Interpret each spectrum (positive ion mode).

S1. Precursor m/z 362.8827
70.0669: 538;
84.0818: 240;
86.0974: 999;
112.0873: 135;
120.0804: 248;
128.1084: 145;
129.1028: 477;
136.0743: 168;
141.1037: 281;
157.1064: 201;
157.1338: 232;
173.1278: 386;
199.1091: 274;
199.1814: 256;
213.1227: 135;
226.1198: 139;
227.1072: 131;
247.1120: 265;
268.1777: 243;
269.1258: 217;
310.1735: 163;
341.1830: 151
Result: Fragments with one fitting formula: 157.1338 C8H17N2O+, 129.1028 C6H13N2O+, 112.0873 C5H10N3+. Formula: undetermined. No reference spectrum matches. tR 3.2 min.

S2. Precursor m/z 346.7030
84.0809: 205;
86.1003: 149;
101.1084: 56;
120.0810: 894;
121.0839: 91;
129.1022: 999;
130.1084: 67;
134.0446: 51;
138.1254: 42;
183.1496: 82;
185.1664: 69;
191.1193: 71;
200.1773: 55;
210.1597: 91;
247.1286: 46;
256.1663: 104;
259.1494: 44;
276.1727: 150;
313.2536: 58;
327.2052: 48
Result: Fragments with one fitting formula: 120.0810 C8H10N+, 84.0809 C5H10N+. Formula: undetermined. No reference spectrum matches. tR 3.5 min.

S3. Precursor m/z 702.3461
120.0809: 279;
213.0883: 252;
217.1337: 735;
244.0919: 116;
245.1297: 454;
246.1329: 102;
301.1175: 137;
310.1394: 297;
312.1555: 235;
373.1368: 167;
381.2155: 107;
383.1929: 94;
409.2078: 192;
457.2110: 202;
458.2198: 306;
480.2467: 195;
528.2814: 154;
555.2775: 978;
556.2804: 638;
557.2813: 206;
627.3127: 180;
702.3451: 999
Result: Fragments with one fitting formula: 120.0809 C8H10N+. Formula: undetermined. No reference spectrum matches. tR 3.5 min.

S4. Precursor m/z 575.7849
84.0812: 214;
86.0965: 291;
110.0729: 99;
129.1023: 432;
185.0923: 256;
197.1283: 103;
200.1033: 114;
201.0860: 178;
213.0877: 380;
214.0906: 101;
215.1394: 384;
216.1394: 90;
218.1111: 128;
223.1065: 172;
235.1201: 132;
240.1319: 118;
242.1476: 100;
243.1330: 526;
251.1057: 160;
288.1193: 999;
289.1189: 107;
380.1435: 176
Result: Fragments with one fitting formula: 129.1023 C6H13N2O+, 86.0965 C5H12N+, 84.0812 C5H10N+. Formula: undetermined. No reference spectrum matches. tR 3.4 min.

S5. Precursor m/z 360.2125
70.0653: 129 C4H8N+;
84.0824: 96;
86.0968: 999 C5H12N+;
110.0729: 77;
116.0688: 74;
120.0810: 408 C8H10N+;
129.1032: 204 C6H13N2O+;
132.1028: 360 C6H14NO2+;
136.0771: 85;
141.1009: 185;
155.1180: 125 C8H15N2O+;
156.1045: 135;
166.0874: 184 C9H12NO2+;
183.1118: 205;
185.0991: 63;
187.1079: 172 C8H15N2O3+;
200.1388: 73;
201.1238: 457 C9H17N2O3+;
212.0912: 160;
213.1212: 202;
229.1180: 115 C10H17N2O4+;
247.1292: 188 C10H19N2O5+
Result: Tentatively Leu-Asp-Ile, CCC(C)C(NC(=O)C(CC(=O)O)NC(=O)C(N)CC(C)C)C(=O)O or a related isomer (C16H29N3O6, [M+H]+). Estimated probability 0.51. tR 3.5 min.
Structure candidates for C16H29N3O6 [M+H]+, most likely first: Ile-Asp-Ile, CCC(C)C(N)C(=O)NC(CC(=O)O)C(=O)NC(C(=O)O)C(C)CC: 0.13 | Leu-Asp-Ile, CCC(C)C(NC(=O)C(CC(=O)O)NC(=O)C(N)CC(C)C)C(=O)O: 0.08 | Ile-Asp-Leu, CCC(C)C(N)C(=O)NC(CC(=O)O)C(=O)NC(CC(C)C)C(=O)O: 0.06 | Leu-Asp-Leu, CC(C)CC(N)C(=O)NC(CC(=O)O)C(=O)NC(CC(C)C)C(=O)O: 0.06 | something else: 0.67

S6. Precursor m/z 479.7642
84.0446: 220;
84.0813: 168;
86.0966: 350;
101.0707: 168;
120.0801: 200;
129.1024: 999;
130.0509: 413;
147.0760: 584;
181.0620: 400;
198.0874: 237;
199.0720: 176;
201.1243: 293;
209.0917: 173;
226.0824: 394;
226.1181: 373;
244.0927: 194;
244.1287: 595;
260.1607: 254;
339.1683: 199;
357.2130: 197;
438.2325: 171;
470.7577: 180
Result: Fragments with one fitting formula: 129.1024 C6H13N2O+, 101.0707 C4H9N2O+, 86.0966 C5H12N+, 84.0813 C5H10N+, 84.0446 C4H6NO+. Formula: undetermined. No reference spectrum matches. tR 3.5 min.

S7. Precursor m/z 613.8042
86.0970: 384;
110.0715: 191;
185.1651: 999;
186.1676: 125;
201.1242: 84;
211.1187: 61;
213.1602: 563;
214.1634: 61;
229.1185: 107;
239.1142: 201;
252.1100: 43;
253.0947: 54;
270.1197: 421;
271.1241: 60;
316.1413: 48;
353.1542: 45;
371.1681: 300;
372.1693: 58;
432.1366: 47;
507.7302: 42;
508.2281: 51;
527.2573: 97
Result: Fragments with one fitting formula: 110.0715 C5H8N3+, 86.0970 C5H12N+. Formula: undetermined. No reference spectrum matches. tR 3.3 min.

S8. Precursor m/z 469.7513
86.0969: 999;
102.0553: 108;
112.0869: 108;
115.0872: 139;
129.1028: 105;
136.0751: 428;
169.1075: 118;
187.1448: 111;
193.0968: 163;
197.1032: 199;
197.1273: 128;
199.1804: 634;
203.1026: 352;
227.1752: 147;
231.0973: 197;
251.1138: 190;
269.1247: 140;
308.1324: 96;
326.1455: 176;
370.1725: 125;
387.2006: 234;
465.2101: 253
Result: Fragments with one fitting formula: 129.1028 C6H13N2O+, 115.0872 C5H11N2O+, 112.0869 C5H10N3+, 102.0553 C4H8NO2+, 86.0969 C5H12N+. Formula: undetermined. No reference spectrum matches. tR 3.1 min.

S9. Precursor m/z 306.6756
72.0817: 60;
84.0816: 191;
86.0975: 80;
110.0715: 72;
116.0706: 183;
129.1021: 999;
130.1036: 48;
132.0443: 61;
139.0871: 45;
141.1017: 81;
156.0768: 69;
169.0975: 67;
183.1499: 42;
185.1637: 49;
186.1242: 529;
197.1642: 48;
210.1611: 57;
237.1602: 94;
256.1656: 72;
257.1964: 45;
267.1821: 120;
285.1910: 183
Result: Fragments with one fitting formula: 84.0816 C5H10N+. Formula: undetermined. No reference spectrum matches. tR 3.2 min.

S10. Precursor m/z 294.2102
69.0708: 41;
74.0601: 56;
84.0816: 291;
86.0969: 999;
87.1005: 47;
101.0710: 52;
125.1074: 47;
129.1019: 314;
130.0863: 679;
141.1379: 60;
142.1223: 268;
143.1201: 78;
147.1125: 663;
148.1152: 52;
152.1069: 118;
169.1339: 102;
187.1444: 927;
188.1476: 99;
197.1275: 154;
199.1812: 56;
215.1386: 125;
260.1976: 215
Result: Fragments with one fitting formula: 86.0969 C5H12N+, 84.0816 C5H10N+, 74.0601 C3H8NO+. Formula: undetermined. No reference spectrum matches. tR 3.4 min.

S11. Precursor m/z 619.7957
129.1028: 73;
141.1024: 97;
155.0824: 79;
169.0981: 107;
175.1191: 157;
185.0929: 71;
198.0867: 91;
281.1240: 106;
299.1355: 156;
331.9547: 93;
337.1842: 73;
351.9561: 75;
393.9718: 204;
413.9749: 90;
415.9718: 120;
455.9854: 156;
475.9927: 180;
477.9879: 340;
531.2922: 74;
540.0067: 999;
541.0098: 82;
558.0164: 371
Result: Fragments with one fitting formula: 169.0981 C8H13N2O2+, 155.0824 C7H11N2O2+, 141.1024 C7H13N2O+, 129.1028 C6H13N2O+. Formula: undetermined. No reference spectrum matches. tR 3.5 min.

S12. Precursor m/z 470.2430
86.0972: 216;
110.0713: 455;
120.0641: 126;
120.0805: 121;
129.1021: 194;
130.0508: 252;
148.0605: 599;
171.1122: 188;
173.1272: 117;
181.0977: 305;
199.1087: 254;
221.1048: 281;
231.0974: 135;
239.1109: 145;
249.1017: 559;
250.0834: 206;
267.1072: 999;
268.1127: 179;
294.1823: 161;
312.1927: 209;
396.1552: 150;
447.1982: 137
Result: Fragments with one fitting formula: 130.0508 C5H8NO3+, 120.0805 C8H10N+, 110.0713 C5H8N3+, 86.0972 C5H12N+. Formula: undetermined. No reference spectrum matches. tR 3.5 min.

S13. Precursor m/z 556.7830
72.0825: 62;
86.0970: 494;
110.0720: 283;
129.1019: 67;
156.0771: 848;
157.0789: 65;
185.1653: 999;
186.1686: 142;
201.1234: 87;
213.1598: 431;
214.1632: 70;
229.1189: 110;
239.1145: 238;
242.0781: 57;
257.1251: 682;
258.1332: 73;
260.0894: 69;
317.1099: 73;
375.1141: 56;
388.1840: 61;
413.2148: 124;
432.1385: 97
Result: Fragments with one fitting formula: 156.0771 C6H10N3O2+, 86.0970 C5H12N+. Formula: undetermined. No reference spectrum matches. tR 3.3 min.

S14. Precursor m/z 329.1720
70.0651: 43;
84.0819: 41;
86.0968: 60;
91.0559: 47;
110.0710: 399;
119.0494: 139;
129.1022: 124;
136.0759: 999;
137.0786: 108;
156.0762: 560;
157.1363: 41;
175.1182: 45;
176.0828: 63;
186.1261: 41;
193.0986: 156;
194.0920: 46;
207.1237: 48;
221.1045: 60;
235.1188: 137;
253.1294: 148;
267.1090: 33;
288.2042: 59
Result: Fragments with one fitting formula: 136.0759 C8H10NO+, 110.0710 C5H8N3+, 86.0968 C5H12N+. Formula: undetermined. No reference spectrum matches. tR 3.2 min.

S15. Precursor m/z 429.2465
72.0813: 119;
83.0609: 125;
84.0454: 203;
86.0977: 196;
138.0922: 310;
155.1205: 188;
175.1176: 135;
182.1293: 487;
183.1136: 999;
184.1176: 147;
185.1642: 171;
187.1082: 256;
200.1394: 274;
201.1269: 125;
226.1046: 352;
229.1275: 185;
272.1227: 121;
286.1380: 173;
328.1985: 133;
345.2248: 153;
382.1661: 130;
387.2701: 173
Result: Fragments with one fitting formula: 138.0922 C8H12NO+, 83.0609 C4H7N2+, 72.0813 C4H10N+. Formula: undetermined. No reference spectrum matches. tR 3.3 min.

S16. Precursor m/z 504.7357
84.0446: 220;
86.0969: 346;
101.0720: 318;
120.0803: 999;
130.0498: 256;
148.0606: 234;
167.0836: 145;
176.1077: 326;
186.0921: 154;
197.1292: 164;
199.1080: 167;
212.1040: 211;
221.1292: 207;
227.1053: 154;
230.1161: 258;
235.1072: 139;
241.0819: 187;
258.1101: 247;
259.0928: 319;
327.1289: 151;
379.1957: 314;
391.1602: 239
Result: Fragments with one fitting formula: 130.0498 C5H8NO3+, 86.0969 C5H12N+, 84.0446 C4H6NO+. Formula: undetermined. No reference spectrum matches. tR 3.2 min.

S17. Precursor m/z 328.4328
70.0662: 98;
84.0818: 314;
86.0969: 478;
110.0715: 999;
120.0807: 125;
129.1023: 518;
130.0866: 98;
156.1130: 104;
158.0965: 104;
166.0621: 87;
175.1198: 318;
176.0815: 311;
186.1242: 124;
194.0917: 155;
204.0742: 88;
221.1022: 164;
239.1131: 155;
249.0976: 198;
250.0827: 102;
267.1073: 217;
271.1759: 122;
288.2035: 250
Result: Fragments with one fitting formula: 120.0807 C8H10N+, 110.0715 C5H8N3+, 86.0969 C5H12N+. Formula: undetermined. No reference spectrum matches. tR 3.3 min.

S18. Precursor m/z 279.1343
72.0470: 109;
84.0802: 83 C5H10N+;
103.0525: 90;
114.0545: 509 C5H8NO2+;
120.0811: 999 C8H10N+;
121.0841: 95;
149.1066: 55;
166.0863: 122 C9H12NO2+;
173.1081: 192 C11H13N2+;
174.0911: 87 C11H12NO+;
185.1074: 57 C12H13N2+;
186.1154: 334 C12H14N2+•;
187.1208: 105;
189.1387: 301 C12H17N2+;
213.1415: 59;
215.1175: 69 C13H15N2O+;
215.1528: 350;
233.1654: 809;
234.1694: 107;
241.1349: 305;
259.1430: 215;
277.1550: 223
Result: Best ion formula, uncertain: C14H19N2O4+. Another ion of the same compound would help confirm this. Estimated probability 0.88. tR 3.4 min.

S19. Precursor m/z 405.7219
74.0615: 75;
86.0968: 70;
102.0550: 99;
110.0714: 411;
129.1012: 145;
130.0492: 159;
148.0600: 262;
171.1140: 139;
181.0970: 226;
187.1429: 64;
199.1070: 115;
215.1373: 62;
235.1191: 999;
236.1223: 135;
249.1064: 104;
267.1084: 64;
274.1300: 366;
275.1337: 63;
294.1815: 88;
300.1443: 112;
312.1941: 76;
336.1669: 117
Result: Fragments with one fitting formula: 110.0714 C5H8N3+, 102.0550 C4H8NO2+, 86.0968 C5H12N+. Formula: undetermined. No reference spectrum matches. tR 3.4 min.

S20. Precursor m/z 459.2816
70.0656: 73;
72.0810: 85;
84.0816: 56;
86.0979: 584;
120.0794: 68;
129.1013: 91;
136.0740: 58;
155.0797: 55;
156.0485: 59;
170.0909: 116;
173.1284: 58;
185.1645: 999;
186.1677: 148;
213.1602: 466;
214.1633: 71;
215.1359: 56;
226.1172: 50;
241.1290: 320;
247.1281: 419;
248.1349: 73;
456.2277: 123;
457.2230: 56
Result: Fragments with one fitting formula: 84.0816 C5H10N+, 72.0810 C4H10N+, 70.0656 C4H8N+. Formula: undetermined. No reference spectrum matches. tR 3.4 min.

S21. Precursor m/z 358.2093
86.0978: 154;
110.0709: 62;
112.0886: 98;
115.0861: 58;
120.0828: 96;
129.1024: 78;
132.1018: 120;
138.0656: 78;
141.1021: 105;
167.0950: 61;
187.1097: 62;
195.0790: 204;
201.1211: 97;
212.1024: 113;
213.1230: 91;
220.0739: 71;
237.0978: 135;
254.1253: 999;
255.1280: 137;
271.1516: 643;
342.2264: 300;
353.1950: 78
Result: Fragments with one fitting formula: 129.1024 C6H13N2O+, 110.0709 C5H8N3+. Formula: undetermined. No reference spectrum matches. tR 3.3 min.

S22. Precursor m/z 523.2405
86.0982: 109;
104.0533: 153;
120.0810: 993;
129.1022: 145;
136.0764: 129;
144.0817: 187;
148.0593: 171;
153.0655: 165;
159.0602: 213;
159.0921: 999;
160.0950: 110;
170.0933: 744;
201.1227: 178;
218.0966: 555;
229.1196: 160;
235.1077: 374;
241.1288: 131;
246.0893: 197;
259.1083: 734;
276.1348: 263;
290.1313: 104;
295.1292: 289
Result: Fragments with one fitting formula: 159.0921 C10H11N2+, 144.0817 C10H10N+, 136.0764 C8H10NO+, 120.0810 C8H10N+. Formula: undetermined. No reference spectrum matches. tR 3.5 min.

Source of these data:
Source given for the study: food metagenome
Acquired on: maXis
Material: ground meat
Strain: Empire brand, raised without antibiotics
Method: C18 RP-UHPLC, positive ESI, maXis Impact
Extract: ethanol-water (19:1)
Study: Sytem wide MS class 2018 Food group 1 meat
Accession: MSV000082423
